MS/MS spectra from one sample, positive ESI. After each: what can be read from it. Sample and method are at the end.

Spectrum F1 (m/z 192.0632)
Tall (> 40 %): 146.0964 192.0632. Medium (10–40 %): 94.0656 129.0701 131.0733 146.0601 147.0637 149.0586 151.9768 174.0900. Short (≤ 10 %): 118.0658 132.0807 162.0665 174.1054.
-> Losses from the precursor: HNCO to 149.0586. Fragments with one fitting formula: 94.0656 C6H8N+. Eluted at 336 s.

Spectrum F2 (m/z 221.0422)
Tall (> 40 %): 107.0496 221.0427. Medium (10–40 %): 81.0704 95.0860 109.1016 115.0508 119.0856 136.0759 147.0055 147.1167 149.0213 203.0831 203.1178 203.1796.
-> Tentative composition C9H10NaO5+. Eluted at 337 s.

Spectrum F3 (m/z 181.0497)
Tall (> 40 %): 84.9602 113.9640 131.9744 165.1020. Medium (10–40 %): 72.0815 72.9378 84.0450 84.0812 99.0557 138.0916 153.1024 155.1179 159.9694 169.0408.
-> Fragments with one fitting formula: 99.0557 C4H7N2O+. Eluted at 340 s.

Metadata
Acquired on: Q Exactive
Sample metadata: medium: YMS; extract: methanol; run type: medium control
Data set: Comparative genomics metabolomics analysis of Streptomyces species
